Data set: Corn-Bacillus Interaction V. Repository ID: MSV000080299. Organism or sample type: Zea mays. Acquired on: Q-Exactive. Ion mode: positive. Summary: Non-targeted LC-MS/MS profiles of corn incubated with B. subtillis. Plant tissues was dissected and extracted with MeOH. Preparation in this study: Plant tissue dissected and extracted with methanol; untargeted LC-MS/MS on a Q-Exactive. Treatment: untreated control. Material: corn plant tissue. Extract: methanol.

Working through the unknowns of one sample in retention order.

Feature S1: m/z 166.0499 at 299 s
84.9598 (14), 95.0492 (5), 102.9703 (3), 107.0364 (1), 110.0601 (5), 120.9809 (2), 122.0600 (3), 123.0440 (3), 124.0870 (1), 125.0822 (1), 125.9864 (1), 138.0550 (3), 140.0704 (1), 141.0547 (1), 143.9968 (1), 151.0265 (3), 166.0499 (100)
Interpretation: Probably not a sample metabolite as such: calcium adduct ion, CaC2H12N3O3+.

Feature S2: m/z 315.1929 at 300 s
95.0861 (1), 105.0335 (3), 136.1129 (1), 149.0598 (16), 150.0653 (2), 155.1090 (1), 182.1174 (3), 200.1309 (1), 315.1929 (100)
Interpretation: Tentatively 2-nonoxyethyl benzoate, CCCCCCCCCOCCOC(=O)c1ccccc1 (C18H28O3, [M+Na]+).
Fragment ions: 315.1929 = C18H28NaO3+ (precursor); 149.0598 = C9H9O2+; 105.0335 = C7H5O+
Candidates for C18H28O3 [M+Na]+, with the chance of each: 2-nonoxyethyl benzoate, CCCCCCCCCOCCOC(=O)c1ccccc1 68%; something else 32%

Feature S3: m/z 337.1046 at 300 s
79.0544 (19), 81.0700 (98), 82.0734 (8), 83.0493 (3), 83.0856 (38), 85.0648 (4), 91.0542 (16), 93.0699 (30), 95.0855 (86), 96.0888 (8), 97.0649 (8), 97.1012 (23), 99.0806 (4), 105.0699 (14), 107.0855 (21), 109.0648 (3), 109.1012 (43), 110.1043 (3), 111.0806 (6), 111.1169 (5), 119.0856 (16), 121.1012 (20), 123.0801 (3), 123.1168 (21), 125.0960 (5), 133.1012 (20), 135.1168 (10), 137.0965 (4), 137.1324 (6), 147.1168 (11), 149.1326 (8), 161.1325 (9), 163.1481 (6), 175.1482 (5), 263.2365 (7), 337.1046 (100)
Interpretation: Ion C18H18NaO5+, likely [M+Na]+ of C18H18O5; structure open.
Fragment ions: 337.1046 = C18H18NaO5+ (precursor); 147.1168 = C11H15+; 137.0965 = C9H13O+; 135.1168 = C10H15+; 133.1012 = C10H13+; 125.0960 = C8H13O+; 121.1012 = C9H13+; 119.0856 = C9H11+; 111.0806 = C7H11O+; 109.1012 = C8H13+; 107.0855 = C8H11+; 105.0699 = C8H9+; 97.1012 = C7H13+; 97.0649 = C6H9O+; 95.0855 = C7H11+; 93.0699 = C7H9+; 91.0542 = C7H7+; 83.0856 = C6H11+; 81.0700 = C6H9+; 79.0544 = C6H7+

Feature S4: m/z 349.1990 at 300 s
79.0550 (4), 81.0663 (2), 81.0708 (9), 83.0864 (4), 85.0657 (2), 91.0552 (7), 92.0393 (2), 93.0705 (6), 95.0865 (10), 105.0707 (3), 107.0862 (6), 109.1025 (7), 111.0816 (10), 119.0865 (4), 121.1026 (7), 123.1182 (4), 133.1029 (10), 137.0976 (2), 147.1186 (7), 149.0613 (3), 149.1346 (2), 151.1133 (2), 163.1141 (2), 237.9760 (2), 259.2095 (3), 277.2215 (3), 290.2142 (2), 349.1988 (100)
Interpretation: Best ion formula, uncertain: C18H30NaO5+. This ion alone may not settle the call.

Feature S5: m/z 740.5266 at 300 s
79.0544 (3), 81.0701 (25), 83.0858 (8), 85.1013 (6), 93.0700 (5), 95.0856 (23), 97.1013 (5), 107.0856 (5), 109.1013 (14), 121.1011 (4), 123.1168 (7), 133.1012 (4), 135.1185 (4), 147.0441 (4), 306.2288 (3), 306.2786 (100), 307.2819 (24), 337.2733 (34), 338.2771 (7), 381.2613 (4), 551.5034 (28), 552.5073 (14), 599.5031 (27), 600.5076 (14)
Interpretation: Ion C41H75NO8P+, likely [M+H]+ of C41H74NO8P; structure open. This scan alone may not settle the call.
Fragment ions: 599.5031 = C39H67O4+; 551.5034 = C35H67O4+; 337.2733 = C21H37O3+; 306.2786 = C20H36NO+; 133.1012 = C10H13+; 123.1168 = C9H15+; 121.1011 = C9H13+; 109.1013 = C8H13+; 107.0856 = C8H11+; 97.1013 = C7H13+; 95.0856 = C7H11+; 93.0700 = C7H9+; 85.1013 = C6H13+; 83.0858 = C6H11+; 81.0701 = C6H9+

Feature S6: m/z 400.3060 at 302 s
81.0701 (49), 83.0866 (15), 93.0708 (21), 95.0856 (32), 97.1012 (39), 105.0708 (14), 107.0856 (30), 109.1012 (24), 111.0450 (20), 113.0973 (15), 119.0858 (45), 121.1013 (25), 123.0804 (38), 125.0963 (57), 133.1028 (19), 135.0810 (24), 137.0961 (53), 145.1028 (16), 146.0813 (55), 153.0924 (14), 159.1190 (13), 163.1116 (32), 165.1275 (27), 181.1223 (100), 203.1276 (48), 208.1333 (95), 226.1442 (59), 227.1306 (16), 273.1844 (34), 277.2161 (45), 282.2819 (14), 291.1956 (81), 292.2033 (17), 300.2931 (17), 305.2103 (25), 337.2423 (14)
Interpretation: Best ion formula, uncertain: C22H42NO5+.
Fragment ions: 305.2103 = C19H29O3+ loss of C3H13NO2; 226.1442 = C12H20NO3+; 208.1333 = C12H18NO2+; 203.1276 = C10H19O4+; 181.1223 = C11H17O2+; 165.1275 = C11H17O+; 163.1116 = C11H15O+; 137.0961 = C9H13O+; 135.0810 = C9H11O+; 125.0963 = C8H13O+; 123.0804 = C8H11O+; 121.1013 = C9H13+; 119.0858 = C9H11+; 111.0450 = C6H7O2+; 109.1012 = C8H13+; 107.0856 = C8H11+; 105.0708 = C8H9+; 97.1012 = C7H13+; 95.0856 = C7H11+; 93.0708 = C7H9+; 83.0866 = C6H11+; 81.0701 = C6H9+

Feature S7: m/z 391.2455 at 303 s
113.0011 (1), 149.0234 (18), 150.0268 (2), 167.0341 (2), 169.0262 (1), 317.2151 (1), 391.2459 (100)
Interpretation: Best ion formula, uncertain: C21H36NaO5+.
Fragment ions: 391.2459 = C21H36NaO5+ (precursor); 167.0341 = C8H7O4+; 149.0234 = C8H5O3+

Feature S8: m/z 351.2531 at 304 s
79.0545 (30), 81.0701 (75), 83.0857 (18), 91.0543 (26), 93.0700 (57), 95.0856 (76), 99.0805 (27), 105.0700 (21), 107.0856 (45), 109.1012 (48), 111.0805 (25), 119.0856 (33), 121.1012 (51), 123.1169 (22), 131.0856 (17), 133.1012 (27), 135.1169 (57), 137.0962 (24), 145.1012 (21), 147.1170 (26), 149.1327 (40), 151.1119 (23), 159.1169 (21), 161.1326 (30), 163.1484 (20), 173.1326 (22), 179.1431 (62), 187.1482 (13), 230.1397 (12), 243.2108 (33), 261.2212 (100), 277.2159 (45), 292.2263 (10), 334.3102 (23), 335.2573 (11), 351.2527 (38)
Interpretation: A weak lead: FA 18:3 ester of lactic acid, C21H34O4, [M+H]+.
Fragment ions: 351.2527 = C21H35O4+ (precursor); 277.2159 = C18H29O2+ loss of C3H6O2; 261.2212 = C18H29O+ loss of C3H6O3; 243.2108 = C18H27+; 187.1482 = C14H19+; 179.1431 = C12H19O+; 173.1326 = C13H17+; 163.1484 = C12H19+; 161.1326 = C12H17+; 159.1169 = C12H15+; 151.1119 = C10H15O+; 149.1327 = C11H17+; 147.1170 = C11H15+; 145.1012 = C11H13+; 137.0962 = C9H13O+; 135.1169 = C10H15+; 133.1012 = C10H13+; 131.0856 = C10H11+; 123.1169 = C9H15+; 121.1012 = C9H13+; 119.0856 = C9H11+; 111.0805 = C7H11O+; 109.1012 = C8H13+; 107.0856 = C8H11+; 105.0700 = C8H9+; 99.0805 = C6H11O+; 95.0856 = C7H11+; 93.0700 = C7H9+; 91.0543 = C7H7+; 83.0857 = C6H11+; 81.0701 = C6H9+; 79.0545 = C6H7+

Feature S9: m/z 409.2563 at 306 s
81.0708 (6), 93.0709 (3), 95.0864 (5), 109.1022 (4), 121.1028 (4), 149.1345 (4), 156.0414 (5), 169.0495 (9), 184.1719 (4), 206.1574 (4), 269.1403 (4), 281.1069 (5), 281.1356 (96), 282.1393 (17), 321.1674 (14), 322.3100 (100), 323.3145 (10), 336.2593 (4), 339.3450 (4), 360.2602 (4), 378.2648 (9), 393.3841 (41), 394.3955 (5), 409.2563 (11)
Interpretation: Best ion formula, uncertain: C21H38NaO6+. This scan alone may not settle the call. Much of the strong signal is not assigned to this ion.

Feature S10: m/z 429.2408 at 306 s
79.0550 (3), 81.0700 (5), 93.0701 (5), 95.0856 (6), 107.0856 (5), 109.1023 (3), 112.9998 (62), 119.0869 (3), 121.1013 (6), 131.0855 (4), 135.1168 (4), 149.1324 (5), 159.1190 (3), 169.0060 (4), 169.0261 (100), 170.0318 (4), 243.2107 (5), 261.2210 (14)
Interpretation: Low-mass fragments fit 121.1013 C9H13+, 107.0856 C8H11+, 95.0856 C7H11+, 93.0701 C7H9+, 81.0700 C6H9+. Formula: undetermined. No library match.

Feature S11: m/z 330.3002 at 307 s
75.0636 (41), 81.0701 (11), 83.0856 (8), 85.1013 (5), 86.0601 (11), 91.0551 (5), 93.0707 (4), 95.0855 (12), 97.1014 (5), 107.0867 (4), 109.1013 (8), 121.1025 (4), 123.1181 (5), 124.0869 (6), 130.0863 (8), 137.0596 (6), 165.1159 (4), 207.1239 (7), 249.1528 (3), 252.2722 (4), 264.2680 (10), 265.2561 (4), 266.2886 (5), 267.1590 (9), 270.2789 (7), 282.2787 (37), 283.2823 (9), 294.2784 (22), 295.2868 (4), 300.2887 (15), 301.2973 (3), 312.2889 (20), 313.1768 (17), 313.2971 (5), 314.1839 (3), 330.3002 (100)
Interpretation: Ion formula C19H40NO3+; adduct and structure open.
Fragment ions: 330.3002 = C19H40NO3+ (precursor); 312.2889 = C19H38NO2+ loss of H2O; 300.2887 = C18H38NO2+ loss of CH2O; 294.2784 = C19H36NO+ loss of 2 H2O; 282.2787 = C18H36NO+ loss of CH4O2; 270.2789 = C17H36NO+ loss of C2H4O2; 264.2680 = C18H34N+ loss of CH6O3; 130.0863 = C6H12NO2+; 109.1013 = C8H13+; 97.1014 = C7H13+; 95.0855 = C7H11+; 93.0707 = C7H9+; 91.0551 = C7H7+; 86.0601 = C4H8NO+; 85.1013 = C6H13+; 83.0856 = C6H11+; 81.0701 = C6H9+

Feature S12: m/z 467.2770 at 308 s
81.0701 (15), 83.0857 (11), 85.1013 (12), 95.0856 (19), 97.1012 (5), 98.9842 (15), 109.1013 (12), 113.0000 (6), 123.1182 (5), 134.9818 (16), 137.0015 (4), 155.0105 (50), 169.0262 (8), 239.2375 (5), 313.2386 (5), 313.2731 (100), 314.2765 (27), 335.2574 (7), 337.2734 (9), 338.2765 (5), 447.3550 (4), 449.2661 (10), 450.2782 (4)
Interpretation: Best ion formula, uncertain: C22H44O8P+. Class: Glycerophospholipids.
Fragment ions: 449.2661 = C22H42O7P+ loss of H2O; 337.2734 = C21H37O3+; 335.2574 = C21H35O3+; 313.2731 = C19H37O3+; 313.2386 = C18H33O4+; 239.2375 = C16H31O+; 169.0262 = C4H10O5P+; 155.0105 = C3H8O5P+; 113.0000 = CH6O4P+; 109.1013 = C8H13+; 98.9842 = H4O4P+; 97.1012 = C7H13+; 95.0856 = C7H11+; 85.1013 = C6H13+; 83.0857 = C6H11+; 81.0701 = C6H9+

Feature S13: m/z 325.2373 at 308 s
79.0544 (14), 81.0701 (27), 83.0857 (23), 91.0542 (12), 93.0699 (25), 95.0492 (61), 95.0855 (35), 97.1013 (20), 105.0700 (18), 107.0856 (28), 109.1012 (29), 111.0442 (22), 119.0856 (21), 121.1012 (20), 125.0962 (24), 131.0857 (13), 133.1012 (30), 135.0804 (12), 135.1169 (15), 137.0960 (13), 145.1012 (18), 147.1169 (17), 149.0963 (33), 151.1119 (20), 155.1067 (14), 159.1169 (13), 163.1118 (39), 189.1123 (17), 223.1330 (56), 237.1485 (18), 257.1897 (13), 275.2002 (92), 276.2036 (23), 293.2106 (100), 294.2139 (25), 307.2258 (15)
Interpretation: A weak lead: FA 18:3;O2 methyl ester, C19H32O4, [M+H]+.
Fragment ions: 307.2258 = C19H31O3+ loss of H2O; 293.2106 = C18H29O3+ loss of CH4O; 275.2002 = C18H27O2+ loss of CH6O2; 257.1897 = C18H25O+ loss of CH8O3; 237.1485 = C14H21O3+ loss of C5H12O; 223.1330 = C13H19O3+; 189.1123 = C9H17O4+; 163.1118 = C11H15O+; 159.1169 = C12H15+; 155.1067 = C9H15O2+; 151.1119 = C10H15O+; 149.0963 = C10H13O+; 147.1169 = C11H15+; 145.1012 = C11H13+; 137.0960 = C9H13O+; 135.1169 = C10H15+; 135.0804 = C9H11O+; 133.1012 = C10H13+; 131.0857 = C10H11+; 125.0962 = C8H13O+; 121.1012 = C9H13+; 119.0856 = C9H11+; 111.0442 = C6H7O2+; 109.1012 = C8H13+; 107.0856 = C8H11+; 105.0700 = C8H9+; 97.1013 = C7H13+; 95.0855 = C7H11+; 95.0492 = C6H7O+; 93.0699 = C7H9+; 91.0542 = C7H7+; 83.0857 = C6H11+; 81.0701 = C6H9+; 79.0544 = C6H7+

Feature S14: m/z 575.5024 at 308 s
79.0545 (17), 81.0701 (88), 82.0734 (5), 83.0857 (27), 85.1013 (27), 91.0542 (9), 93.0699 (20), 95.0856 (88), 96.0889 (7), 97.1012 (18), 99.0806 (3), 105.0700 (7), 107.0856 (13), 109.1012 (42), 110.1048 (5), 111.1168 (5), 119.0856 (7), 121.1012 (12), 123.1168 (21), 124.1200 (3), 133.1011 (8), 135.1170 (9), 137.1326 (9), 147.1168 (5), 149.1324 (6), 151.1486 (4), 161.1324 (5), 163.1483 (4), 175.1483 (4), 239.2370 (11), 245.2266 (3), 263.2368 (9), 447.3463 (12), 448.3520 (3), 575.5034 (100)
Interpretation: Best ion formula, uncertain: C37H67O4+.
Fragment ions: 575.5034 = C37H67O4+ (precursor); 447.3463 = C28H47O4+; 263.2368 = C18H31O+; 239.2370 = C16H31O+; 175.1483 = C13H19+; 163.1483 = C12H19+; 161.1324 = C12H17+; 151.1486 = C11H19+; 149.1324 = C11H17+; 147.1168 = C11H15+; 137.1326 = C10H17+; 135.1170 = C10H15+; 133.1011 = C10H13+; 123.1168 = C9H15+; 121.1012 = C9H13+; 119.0856 = C9H11+; 111.1168 = C8H15+; 109.1012 = C8H13+; 107.0856 = C8H11+; 105.0700 = C8H9+; 97.1012 = C7H13+; 95.0856 = C7H11+; 93.0699 = C7H9+; 91.0542 = C7H7+; 85.1013 = C6H13+; 83.0857 = C6H11+; 81.0701 = C6H9+; 79.0545 = C6H7+

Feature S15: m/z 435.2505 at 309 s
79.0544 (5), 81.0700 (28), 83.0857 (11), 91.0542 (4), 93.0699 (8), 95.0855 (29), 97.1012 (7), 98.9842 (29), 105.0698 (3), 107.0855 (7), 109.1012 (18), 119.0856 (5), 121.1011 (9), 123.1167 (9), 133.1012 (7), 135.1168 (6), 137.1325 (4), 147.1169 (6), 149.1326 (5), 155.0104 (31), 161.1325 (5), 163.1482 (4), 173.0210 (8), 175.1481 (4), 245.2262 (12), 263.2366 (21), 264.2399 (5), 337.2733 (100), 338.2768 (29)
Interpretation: A weak lead: LPA 18:2, C21H39O7P, [M+H]+.
Fragment ions: 337.2733 = C21H37O3+ loss of H3PO4; 263.2366 = C18H31O+; 245.2262 = C18H29+; 175.1481 = C13H19+; 173.0210 = C3H10O6P+; 163.1482 = C12H19+; 161.1325 = C12H17+; 155.0104 = C3H8O5P+; 149.1326 = C11H17+; 147.1169 = C11H15+; 137.1325 = C10H17+; 135.1168 = C10H15+; 133.1012 = C10H13+; 123.1167 = C9H15+; 121.1011 = C9H13+; 119.0856 = C9H11+; 109.1012 = C8H13+; 107.0855 = C8H11+; 98.9842 = H4O4P+; 97.1012 = C7H13+; 95.0855 = C7H11+; 93.0699 = C7H9+; 91.0542 = C7H7+; 83.0857 = C6H11+; 81.0700 = C6H9+; 79.0544 = C6H7+

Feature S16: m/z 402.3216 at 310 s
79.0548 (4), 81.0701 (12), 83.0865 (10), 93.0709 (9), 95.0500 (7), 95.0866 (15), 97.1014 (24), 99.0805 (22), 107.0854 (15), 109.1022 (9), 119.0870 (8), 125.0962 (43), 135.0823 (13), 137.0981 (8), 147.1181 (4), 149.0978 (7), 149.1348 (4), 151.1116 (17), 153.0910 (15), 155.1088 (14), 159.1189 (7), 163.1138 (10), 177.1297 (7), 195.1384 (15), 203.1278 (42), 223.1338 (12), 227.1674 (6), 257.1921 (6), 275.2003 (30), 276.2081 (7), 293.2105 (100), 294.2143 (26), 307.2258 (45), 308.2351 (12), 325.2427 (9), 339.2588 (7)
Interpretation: Best ion formula, uncertain: C22H44NO5+.
Fragment ions: 308.2351 = C19H32O3+•; 307.2258 = C19H31O3+ loss of C3H13NO2; 203.1278 = C10H19O4+; 195.1384 = C12H19O2+; 153.0910 = C9H13O2+; 151.1116 = C10H15O+; 125.0962 = C8H13O+; 109.1022 = C8H13+; 107.0854 = C8H11+; 99.0805 = C6H11O+; 97.1014 = C7H13+; 95.0866 = C7H11+; 95.0500 = C6H7O+; 83.0865 = C6H11+; 81.0701 = C6H9+
